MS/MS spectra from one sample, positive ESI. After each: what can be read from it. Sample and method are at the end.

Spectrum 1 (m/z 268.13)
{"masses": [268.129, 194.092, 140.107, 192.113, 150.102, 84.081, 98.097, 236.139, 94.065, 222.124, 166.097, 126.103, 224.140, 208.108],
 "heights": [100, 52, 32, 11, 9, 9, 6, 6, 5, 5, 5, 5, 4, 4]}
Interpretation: By mass alone: 166.097 C8H12N3O+, 150.102 C8H12N3+, 140.107 C8H14NO+, 98.097 C6H12N+, 94.065 C6H8N+, 84.081 C5H10N+. Retention 71 s.

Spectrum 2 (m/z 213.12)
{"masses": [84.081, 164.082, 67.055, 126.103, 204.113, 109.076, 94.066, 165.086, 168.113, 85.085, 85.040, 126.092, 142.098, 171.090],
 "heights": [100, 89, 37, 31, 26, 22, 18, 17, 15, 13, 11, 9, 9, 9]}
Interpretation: By mass alone: 84.081 C5H10N+. Retention 72 s.

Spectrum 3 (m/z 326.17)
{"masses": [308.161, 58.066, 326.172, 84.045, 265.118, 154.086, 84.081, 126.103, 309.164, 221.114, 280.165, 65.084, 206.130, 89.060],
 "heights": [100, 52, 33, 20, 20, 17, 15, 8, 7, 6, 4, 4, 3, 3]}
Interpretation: By mass alone: 154.086 C8H12NO2+, 84.081 C5H10N+, 84.045 C4H6NO+, 58.066 C3H8N+. Retention 85 s.

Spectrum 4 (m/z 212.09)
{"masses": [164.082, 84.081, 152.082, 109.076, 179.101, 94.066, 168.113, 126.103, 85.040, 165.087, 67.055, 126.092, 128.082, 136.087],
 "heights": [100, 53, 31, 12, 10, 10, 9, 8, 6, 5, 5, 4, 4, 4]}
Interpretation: By mass alone: 152.082 C7H10N3O+, 109.076 C6H9N2+, 84.081 C5H10N+. Retention 73 s.

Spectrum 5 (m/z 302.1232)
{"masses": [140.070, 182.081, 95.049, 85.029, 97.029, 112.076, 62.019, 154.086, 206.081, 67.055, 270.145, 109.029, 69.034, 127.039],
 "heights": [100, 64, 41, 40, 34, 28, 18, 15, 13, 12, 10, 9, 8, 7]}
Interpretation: By mass alone: 127.039 C6H7O3+, 112.076 C6H10NO+, 109.029 C6H5O2+, 97.029 C5H5O2+, 95.049 C6H7O+, 85.029 C4H5O2+, 69.034 C4H5O+, 67.055 C5H7+. Retention 73 s.

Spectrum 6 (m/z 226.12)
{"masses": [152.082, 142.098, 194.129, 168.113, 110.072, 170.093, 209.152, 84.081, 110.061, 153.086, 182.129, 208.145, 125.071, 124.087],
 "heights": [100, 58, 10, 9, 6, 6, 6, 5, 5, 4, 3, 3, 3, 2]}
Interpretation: By mass alone: 170.093 C7H12N3O2+, 168.113 C8H14N3O+, 152.082 C7H10N3O+, 142.098 C6H12N3O+, 110.072 C5H8N3+, 110.061 C6H8NO+, 84.081 C5H10N+. Retention 73 s.

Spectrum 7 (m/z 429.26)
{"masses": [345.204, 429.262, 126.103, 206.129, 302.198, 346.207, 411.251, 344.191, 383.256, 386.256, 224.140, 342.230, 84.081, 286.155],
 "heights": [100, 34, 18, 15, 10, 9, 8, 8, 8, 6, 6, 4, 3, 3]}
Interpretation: Not annotated. Retention 86 s.

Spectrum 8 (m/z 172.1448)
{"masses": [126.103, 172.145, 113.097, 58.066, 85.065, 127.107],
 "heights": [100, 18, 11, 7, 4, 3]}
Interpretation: By mass alone: 113.097 C7H13O+. Retention 86 s.

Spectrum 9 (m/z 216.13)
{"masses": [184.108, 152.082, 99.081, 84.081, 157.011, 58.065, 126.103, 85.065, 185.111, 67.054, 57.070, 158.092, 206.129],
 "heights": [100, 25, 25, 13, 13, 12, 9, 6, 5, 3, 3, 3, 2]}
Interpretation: By mass alone: 58.065 C3H8N+. Retention 81 s.

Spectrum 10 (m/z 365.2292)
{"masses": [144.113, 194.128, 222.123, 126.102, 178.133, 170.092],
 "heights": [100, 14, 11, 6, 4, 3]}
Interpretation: By mass alone: 144.113 C6H14N3O+. Retention 82 s.

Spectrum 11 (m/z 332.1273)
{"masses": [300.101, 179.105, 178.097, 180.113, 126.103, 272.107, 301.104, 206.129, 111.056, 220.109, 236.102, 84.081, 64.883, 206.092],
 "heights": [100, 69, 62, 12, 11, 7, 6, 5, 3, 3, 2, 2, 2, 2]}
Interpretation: Not annotated. Retention 83 s.

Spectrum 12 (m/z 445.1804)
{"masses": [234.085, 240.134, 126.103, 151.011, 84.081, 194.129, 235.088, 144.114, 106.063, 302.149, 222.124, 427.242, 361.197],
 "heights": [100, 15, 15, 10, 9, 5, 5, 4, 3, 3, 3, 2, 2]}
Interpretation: By mass alone: 84.081 C5H10N+. Retention 75 s.

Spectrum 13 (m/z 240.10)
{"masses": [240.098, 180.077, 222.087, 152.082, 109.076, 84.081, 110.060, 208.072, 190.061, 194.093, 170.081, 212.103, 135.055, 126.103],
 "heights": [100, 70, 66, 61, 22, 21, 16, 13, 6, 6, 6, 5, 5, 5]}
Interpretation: By mass alone: 110.060 C6H8NO+, 109.076 C6H9N2+, 84.081 C5H10N+. Retention 87 s.

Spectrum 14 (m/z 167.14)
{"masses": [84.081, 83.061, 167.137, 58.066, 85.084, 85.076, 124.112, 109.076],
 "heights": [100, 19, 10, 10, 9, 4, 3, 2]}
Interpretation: No confident match or formula. Retention 85 s.

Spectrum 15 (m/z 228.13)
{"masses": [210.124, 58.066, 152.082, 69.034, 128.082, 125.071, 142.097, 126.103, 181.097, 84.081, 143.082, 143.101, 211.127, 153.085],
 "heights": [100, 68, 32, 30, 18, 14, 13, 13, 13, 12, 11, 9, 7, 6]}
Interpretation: Unassigned. Retention 71 s.

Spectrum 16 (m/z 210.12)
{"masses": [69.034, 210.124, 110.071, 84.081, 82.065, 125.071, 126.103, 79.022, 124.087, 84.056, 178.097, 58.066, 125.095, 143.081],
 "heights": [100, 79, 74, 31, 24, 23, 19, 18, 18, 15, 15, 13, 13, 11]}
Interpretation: By mass alone: 143.081 C6H11N2O2+, 84.081 C5H10N+, 84.056 C3H6N3+, 82.065 C5H8N+, 69.034 C4H5O+, 58.066 C3H8N+. Retention 82 s.

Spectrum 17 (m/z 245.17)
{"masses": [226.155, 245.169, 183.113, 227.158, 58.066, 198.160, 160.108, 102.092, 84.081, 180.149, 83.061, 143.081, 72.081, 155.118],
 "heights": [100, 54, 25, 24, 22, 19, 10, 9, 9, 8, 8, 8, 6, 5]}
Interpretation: By mass alone: 102.092 C5H12NO+, 84.081 C5H10N+, 83.061 C4H7N2+, 72.081 C4H10N+, 58.066 C3H8N+. Retention 76 s.

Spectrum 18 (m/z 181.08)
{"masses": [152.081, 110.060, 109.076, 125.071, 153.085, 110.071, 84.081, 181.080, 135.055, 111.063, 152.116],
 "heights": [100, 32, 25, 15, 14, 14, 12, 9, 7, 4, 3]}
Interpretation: Ion formula C8H10N3O2+; adduct and structure open. The selected precursor is its M+1 isotope peak. Retention 89 s.

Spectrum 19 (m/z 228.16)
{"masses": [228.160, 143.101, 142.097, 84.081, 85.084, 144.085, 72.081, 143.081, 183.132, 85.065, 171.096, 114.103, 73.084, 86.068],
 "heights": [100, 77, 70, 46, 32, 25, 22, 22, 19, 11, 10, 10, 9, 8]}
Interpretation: By mass alone: 85.065 C5H9O+, 84.081 C5H10N+, 72.081 C4H10N+. Retention 78 s.

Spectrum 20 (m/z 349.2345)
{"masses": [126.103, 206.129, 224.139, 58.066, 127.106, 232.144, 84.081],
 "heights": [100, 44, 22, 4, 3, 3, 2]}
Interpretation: Unassigned. Retention 72 s.

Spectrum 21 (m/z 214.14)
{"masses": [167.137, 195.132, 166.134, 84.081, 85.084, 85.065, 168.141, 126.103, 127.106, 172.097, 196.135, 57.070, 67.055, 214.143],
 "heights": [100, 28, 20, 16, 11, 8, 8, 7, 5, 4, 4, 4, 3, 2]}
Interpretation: No annotation. Retention 85 s.

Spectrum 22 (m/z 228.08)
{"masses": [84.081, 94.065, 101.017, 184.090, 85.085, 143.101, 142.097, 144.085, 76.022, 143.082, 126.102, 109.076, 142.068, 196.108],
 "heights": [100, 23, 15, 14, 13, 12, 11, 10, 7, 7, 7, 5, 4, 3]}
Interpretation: By mass alone: 143.082 C6H11N2O2+, 142.097 C6H12N3O+, 94.065 C6H8N+, 84.081 C5H10N+. Retention 83 s.

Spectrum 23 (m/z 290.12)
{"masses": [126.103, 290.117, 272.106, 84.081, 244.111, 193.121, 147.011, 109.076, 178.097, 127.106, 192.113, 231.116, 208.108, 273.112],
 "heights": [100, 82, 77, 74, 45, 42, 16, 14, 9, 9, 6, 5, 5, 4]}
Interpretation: By mass alone: 84.081 C5H10N+. Retention 72 s.

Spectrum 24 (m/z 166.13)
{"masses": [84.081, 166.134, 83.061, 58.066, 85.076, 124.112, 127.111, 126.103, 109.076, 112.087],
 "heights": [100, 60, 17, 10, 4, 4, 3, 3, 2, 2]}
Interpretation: By mass alone: 84.081 C5H10N+. Retention 84 s.

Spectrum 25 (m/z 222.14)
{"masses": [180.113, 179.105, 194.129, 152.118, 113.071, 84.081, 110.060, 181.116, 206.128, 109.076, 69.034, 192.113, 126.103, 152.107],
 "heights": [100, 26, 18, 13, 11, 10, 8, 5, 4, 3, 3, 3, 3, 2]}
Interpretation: Not annotated. Retention 88 s.

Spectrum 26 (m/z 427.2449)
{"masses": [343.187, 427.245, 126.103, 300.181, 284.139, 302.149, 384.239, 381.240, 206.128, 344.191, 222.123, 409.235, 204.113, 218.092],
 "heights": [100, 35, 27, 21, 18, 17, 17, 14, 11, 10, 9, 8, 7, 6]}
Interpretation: Unassigned. Retention 82 s.

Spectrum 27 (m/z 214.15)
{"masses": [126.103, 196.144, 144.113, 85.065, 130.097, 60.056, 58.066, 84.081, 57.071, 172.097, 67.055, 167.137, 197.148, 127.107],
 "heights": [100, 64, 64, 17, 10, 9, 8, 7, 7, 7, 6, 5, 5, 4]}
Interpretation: Unknown. Retention 89 s.

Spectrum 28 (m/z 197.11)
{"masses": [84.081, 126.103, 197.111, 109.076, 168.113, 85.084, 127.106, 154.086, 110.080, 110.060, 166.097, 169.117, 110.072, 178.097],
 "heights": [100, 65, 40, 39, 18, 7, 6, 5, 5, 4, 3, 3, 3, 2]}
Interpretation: By mass alone: 109.076 C6H9N2+, 84.081 C5H10N+. Retention 72 s.

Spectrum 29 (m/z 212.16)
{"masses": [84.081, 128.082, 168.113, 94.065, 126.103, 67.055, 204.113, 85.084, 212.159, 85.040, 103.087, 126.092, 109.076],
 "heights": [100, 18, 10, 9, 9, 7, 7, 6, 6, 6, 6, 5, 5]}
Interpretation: No annotation. Retention 71 s.

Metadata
Source: Euphorbiaceae
MS platform: Q-Exactive Plus
Preparation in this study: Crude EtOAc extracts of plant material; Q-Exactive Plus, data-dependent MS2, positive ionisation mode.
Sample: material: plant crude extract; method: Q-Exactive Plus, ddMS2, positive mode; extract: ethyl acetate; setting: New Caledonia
Title: New Caledonian Euphorbiaceae part1
Repository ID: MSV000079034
